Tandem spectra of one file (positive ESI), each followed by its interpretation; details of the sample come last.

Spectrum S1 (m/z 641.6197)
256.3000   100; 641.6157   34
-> Formula candidates: C39H81N2O4+ (score 0.74, explains 76%). Retention 186 s.

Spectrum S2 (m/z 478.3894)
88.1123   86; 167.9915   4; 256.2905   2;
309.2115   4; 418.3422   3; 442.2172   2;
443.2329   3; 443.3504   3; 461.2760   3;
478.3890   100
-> The ion is C29H52NO4+. A better scan would help confirm this. Retention 188 s.

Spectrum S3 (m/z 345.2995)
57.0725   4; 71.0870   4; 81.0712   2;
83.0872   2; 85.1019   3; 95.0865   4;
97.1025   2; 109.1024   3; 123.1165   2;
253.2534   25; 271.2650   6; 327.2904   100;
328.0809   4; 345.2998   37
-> Neutral losses: H2O to 327.2904. Fragment formulas: 327.2904 C20H39O3+, 253.2534 C17H33O+, 95.0865 C7H11+. A weak lead: MG 17:0, C20H40O4, [M+H]+. Retention 190 s.

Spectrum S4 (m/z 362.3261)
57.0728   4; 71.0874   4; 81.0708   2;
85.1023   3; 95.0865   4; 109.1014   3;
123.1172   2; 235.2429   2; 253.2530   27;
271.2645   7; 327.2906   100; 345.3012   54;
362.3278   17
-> Neutral losses: NH3 to 345.3012, H2O + NH3 to 327.2906. Fragment formulas: 345.3012 C20H41O4+, 327.2906 C20H39O3+, 271.2645 C17H35O2+, 253.2530 C17H33O+. Likely the lipid MG 17:0 (C20H40O4, [M+NH4]+). Retention 190 s.

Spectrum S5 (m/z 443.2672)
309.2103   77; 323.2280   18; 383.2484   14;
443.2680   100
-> Formula candidates: C20H45O6P2+ (score 0.45, explains 91%). Retention 191 s.

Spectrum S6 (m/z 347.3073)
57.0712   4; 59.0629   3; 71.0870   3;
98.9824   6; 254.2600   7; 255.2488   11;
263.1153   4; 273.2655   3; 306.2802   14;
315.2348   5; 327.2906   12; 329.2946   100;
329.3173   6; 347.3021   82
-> Formula candidates: C22H39N2O+ (score 0.50, explains 42%). If right, neutral C22H38N2O, [M+H]+. Retention 192 s.

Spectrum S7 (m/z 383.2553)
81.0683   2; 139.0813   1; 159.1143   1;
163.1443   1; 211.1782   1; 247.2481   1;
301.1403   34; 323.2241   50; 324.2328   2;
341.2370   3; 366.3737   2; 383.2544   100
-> The ion is C20H40KO4+. Another ion of the same compound would help confirm this. Retention 193 s.

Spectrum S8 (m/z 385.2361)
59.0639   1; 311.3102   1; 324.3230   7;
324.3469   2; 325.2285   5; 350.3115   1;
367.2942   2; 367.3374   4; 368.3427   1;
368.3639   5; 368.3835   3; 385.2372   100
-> Best ion formula, uncertain: C22H34NaO4+. Another ion of the same compound would help confirm this. Retention 193 s.

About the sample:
Sample origin: Mus musculus
Sample: time: 16 weeks of age; strain: C57BL/6; treatment: high-fat diet plus streptozotocin; material: dorsal root ganglia
Study: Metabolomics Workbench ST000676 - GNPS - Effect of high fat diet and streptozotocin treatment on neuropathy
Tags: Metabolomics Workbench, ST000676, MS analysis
